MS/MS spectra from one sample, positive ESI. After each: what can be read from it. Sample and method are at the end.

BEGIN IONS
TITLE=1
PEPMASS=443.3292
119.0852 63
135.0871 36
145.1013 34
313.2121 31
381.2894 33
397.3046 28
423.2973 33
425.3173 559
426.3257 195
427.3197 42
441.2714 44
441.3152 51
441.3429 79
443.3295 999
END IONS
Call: Mass differences fit H2O to 425.3173. Tentative composition C27H43N2O3+. A better scan would help confirm this. (p = 0.69). It comes off at 6.5 min.

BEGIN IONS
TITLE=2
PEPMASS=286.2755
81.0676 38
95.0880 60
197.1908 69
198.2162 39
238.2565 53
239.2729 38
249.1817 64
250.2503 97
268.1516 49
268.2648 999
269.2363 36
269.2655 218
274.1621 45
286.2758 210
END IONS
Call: Mass differences fit H2O to 268.2648. C17H36NO2+; most likely C17H35NO2 as [M+H]+. No structure assigned. A better scan would help confirm this. (p = 0.87). It comes off at 6.6 min.

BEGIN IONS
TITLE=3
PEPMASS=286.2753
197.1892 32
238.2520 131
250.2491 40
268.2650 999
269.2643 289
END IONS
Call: Mass differences fit H2O to 268.2650. C17H36NO2+; most likely C17H35NO2 as [M+H]+. No structure assigned. A better scan would help confirm this. (p = 0.79). It comes off at 6.5 min.

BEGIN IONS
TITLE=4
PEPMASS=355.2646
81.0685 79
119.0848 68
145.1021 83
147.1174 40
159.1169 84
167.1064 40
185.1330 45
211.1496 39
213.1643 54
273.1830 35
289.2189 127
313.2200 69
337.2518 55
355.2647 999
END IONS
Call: Mass differences fit H2O to 337.2518. Main product ions: 337.2518 C24H33O+, 213.1643 C16H21+, 185.1330 C14H17+, 159.1169 C12H15+, 145.1021 C11H13+, 119.0848 C9H11+. Composition C24H35O2+; not identified further. Likely class: Steroids and steroid derivatives. (p = 1.00). It comes off at 6.5 min.

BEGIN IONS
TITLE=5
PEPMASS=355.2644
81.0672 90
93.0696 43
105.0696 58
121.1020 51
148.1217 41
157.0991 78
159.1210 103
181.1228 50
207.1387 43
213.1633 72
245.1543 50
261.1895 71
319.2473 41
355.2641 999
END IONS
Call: Composition C24H35O2+; not identified further. It comes off at 6.5 min.

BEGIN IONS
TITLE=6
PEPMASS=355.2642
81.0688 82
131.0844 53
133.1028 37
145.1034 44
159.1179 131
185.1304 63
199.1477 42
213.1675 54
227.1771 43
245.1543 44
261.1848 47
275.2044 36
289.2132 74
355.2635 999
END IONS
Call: Composition C24H35O2+; not identified further. A better scan would help confirm this. It comes off at 6.5 min.

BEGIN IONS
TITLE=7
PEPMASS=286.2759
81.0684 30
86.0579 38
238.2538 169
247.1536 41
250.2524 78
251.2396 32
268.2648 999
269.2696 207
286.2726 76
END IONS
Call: Mass differences fit H2O to 268.2648. Composition C17H36NO2+; not identified further. A better scan would help confirm this. (p = 0.97). It comes off at 6.6 min.

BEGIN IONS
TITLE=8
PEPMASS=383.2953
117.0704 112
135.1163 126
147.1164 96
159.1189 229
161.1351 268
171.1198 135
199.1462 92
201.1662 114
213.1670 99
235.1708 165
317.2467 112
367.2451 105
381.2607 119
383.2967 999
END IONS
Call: Low-mass fragments fit 147.1164 C11H15+, 135.1163 C10H15+, 117.0704 C9H9+. No formula scored well. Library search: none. It comes off at 6.6 min.

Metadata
Organism: Mus musculus
Acquired on: maXis
Preparation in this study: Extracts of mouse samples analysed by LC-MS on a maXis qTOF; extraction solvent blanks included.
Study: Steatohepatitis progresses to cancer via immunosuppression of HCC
